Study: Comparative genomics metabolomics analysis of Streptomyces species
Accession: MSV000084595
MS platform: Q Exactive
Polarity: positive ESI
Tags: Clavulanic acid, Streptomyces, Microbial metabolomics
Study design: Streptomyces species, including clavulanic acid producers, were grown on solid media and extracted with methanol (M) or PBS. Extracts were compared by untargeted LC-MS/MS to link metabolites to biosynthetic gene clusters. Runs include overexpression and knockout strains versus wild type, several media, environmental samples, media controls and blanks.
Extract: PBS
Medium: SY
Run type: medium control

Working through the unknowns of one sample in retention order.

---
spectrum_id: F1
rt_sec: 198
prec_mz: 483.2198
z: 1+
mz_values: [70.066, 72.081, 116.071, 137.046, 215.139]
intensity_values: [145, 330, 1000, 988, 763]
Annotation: Low-mass fragments fit 137.046 C5H5N4O+, 116.071 C5H10NO2+, 72.081 C4H10N+, 70.066 C4H8N+. Tentative formulas, best first: C20H31N6O8+ (97% of fragment height).

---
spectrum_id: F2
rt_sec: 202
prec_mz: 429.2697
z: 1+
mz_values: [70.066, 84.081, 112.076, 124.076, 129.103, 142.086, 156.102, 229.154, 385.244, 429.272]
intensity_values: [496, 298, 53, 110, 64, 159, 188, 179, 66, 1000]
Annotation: Low-mass fragments fit 156.102 C8H14NO2+, 142.086 C7H12NO2+, 129.103 C6H13N2O+, 124.076 C7H10NO+, 112.076 C6H10NO+, 84.081 C5H10N+, 70.066 C4H8N+.

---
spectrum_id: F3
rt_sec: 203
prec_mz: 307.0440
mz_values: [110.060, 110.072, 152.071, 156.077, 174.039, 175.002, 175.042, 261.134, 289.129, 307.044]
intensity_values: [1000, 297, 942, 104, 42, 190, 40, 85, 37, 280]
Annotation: Mass differences fit C5H8O4 to 175.002. Low-mass fragments fit 156.077 C6H10N3O2+, 110.072 C5H8N3+. Tentative formulas, best first: C8H12N4O7P+ (79% of fragment height).

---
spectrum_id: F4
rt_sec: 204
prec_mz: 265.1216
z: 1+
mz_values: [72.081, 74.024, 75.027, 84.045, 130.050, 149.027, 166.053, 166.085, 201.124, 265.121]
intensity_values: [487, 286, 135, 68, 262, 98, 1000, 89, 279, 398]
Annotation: [M+H]+ of C10H20N2O4S; a weak lead is CC(C)C(N)C(=O)NC(CC[S+](C)[O-])C(=O)O or something close to it. Likely class: Carboxylic acids and derivatives.
Fragment ions: m/z 72.081 C4H10N+; m/z 74.024 C2H4NO2+; m/z 84.045 C4H6NO+; m/z 130.050 C5H8NO3+; m/z 149.027 C5H9O3S+; m/z 166.053 C5H12NO3S+ (C5H9NO lost); m/z 201.124 C9H17N2O3+ (CH4OS lost); m/z 265.121 C10H21N2O4S+ precursor
Candidates for C10H20N2O4S [M+H]+, with the chance of each: CC(C)C(N)C(=O)NC(CC[S+](C)[O-])C(=O)O, p=0.63; none of these, p=0.37

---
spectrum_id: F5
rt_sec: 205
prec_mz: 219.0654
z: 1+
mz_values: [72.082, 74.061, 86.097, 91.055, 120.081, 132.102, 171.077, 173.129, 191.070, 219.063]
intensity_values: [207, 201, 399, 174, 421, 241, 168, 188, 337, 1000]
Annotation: Mass differences fit CO to 191.070. Low-mass fragments fit 91.055 C7H7+, 86.097 C5H12N+, 74.061 C3H8NO+.

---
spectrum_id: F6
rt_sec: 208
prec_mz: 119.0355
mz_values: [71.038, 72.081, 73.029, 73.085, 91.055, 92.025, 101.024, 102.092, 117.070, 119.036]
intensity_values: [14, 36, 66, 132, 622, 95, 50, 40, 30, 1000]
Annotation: Ion formula probably C5H3N4+. This ion alone may not settle the call.

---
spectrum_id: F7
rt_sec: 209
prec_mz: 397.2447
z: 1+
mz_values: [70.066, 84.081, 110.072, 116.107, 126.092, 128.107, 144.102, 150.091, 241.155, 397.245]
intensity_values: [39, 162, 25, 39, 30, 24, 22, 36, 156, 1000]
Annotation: Ion formula probably C19H33N4O5+.
Fragment ions: m/z 70.066 C4H8N+; m/z 84.081 C5H10N+; m/z 110.072 C5H8N3+; m/z 116.107 C6H14NO+; m/z 126.092 C7H12NO+; m/z 128.107 C7H14NO+; m/z 144.102 C7H14NO2+; m/z 150.091 C9H12NO+; m/z 241.155 C12H21N2O3+; m/z 397.245 C19H33N4O5+ precursor
Candidates for C19H32N4O5 [M+H]+, with the chance of each: CC1OC(=O)C2CCCN2C(=O)C(CCCCN)NC(=O)C(C(C)C)NC1=O (in silico), p=0.20; none of these, p=0.80

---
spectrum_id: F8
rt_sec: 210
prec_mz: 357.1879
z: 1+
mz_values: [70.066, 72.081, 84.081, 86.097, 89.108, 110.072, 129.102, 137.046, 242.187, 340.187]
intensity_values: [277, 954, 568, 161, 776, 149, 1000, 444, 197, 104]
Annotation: Low-mass fragments fit 137.046 C5H5N4O+, 129.102 C6H13N2O+, 110.072 C5H8N3+, 89.108 C4H13N2+, 86.097 C5H12N+, 84.081 C5H10N+, 72.081 C4H10N+, 70.066 C4H8N+. Tentative formulas, best first: C14H25N6O5+ (97% of fragment height).

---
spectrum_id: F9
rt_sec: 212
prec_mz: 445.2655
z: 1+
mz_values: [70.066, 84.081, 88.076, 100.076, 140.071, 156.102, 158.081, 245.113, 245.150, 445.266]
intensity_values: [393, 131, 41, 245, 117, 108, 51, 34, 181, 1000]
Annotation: Ion formula probably C20H37N4O7+.
Fragment ions: m/z 70.066 C4H8N+; m/z 84.081 C5H10N+; m/z 88.076 C4H10NO+; m/z 100.076 C5H10NO+; m/z 140.071 C7H10NO2+; m/z 156.102 C8H14NO2+; m/z 158.081 C7H12NO3+; m/z 245.113 C10H17N2O5+; m/z 245.150 C11H21N2O4+; m/z 445.266 C20H37N4O7+ precursor

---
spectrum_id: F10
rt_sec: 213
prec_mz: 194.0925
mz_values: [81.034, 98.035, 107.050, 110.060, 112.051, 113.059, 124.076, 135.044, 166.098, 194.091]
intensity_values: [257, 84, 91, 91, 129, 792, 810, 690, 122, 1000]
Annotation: Mass differences fit CO to 166.098. Tentative formulas, best first: C9H12N3O2+ (93% of fragment height). Under C9H12N3O2+: fragments: 166.098 C8H12N3O+, 135.044 C8H7O2+, 124.076 C7H10NO+, 112.051 C4H6N3O+, 110.060 C6H8NO+, 107.050 C7H7O+, 98.035 C3H4N3O+, 81.034 C5H5O+.

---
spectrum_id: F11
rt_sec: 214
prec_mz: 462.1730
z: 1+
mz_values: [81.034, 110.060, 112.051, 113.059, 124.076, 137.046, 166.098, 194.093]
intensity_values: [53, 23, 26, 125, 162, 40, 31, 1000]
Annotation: Low-mass fragments fit 124.076 C7H10NO+, 81.034 C5H5O+. Tentative formulas, best first: C19H32N3O6S2+ (100% of fragment height).

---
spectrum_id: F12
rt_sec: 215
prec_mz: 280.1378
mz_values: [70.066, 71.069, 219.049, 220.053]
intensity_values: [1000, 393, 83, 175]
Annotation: [M+H]+ of C14H18N2O4; a weak lead is prolyltyrosine, O=C(O)C(Cc1ccc(O)cc1)NC(=O)C1CCCN1 or something close to it. Likely class: Carboxylic acids and derivatives. The selected precursor is its M+1 isotope peak.

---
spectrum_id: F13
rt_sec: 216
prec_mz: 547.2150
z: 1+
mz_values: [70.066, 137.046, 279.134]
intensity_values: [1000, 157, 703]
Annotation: Low-mass fragments fit 137.046 C5H5N4O+, 70.066 C4H8N+.

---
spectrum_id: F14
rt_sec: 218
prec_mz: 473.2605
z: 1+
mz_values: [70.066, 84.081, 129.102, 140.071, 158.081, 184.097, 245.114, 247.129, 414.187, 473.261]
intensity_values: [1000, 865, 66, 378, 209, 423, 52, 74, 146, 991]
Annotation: Mass differences fit C3H9N to 414.187. Low-mass fragments fit 158.081 C7H12NO3+, 140.071 C7H10NO2+, 129.102 C6H13N2O+, 84.081 C5H10N+, 70.066 C4H8N+. Tentative formulas, best first: C21H37N4O8+ (100% of fragment height).

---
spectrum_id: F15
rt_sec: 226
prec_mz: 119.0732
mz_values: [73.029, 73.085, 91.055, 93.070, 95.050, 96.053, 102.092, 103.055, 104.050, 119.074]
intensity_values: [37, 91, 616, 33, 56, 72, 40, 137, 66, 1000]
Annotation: Low-mass fragments fit 104.050 C7H6N+, 103.055 C8H7+, 91.055 C7H7+.
